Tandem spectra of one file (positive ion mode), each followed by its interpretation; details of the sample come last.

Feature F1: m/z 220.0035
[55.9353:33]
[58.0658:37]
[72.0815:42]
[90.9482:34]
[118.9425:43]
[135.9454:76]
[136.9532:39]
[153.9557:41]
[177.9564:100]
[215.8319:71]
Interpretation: Likely inorganic or metal-containing ion. The spectrum may be mixed. It comes off at 3.9 min. Energy setting: 40.

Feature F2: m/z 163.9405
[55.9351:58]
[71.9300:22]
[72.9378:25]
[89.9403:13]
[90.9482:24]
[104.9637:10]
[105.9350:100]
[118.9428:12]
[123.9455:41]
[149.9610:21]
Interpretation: Likely inorganic or metal-containing ion. The spectrum may be mixed. It comes off at 3.9 min. Energy setting: 40.

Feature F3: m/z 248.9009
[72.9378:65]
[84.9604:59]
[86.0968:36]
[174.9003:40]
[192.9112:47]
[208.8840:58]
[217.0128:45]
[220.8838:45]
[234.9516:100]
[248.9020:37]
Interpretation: Likely inorganic or metal-containing ion. The spectrum may be mixed. It comes off at 3.9 min. Energy setting: 40.

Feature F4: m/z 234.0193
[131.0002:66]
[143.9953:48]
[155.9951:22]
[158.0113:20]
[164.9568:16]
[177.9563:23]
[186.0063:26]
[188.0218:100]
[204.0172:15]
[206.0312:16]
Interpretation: Likely inorganic or metal-containing ion. A better scan would help confirm this. The spectrum may be mixed. It comes off at 3.9 min. Energy setting: 40.

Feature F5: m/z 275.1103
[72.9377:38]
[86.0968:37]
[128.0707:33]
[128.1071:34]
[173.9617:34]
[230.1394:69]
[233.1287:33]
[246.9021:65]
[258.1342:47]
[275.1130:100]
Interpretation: Fragments with one fitting formula: 86.0968 C5H12N+. Commonly read as 86.0968 (leucine or isoleucine immonium), though other structures fit. The spectrum may be mixed. It comes off at 3.9 min. Energy setting: 40.

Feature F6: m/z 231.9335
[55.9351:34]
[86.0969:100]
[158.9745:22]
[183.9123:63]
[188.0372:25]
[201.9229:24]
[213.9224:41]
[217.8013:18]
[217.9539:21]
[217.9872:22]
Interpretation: Likely inorganic or metal-containing ion. The spectrum may be mixed. It comes off at 3.9 min. Energy setting: 40.

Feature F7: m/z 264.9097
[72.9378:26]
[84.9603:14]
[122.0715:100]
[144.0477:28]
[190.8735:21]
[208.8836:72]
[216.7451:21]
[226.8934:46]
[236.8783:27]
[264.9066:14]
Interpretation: Not annotated. The spectrum may be mixed. It comes off at 3.9 min. Energy setting: 40.

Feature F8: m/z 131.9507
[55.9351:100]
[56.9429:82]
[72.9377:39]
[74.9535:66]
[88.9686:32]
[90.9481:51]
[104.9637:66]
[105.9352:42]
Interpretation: Likely inorganic or metal-containing ion. The spectrum may be mixed. It comes off at 3.9 min. Energy setting: 40.

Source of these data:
Species: Triticum aestivum
Mass spectrometer: Thermo Q Exactive HF-X Orbitrap
Run details: material: grain; method: positive polarity, C18; extract: 80% methanol; strain: Zhengmai 7698; cultivar: ZM7698; chromatography: Reversed phase; Thermo Hypersil GOLD C18 (100 x 2.1mm, 1.9um)
Study: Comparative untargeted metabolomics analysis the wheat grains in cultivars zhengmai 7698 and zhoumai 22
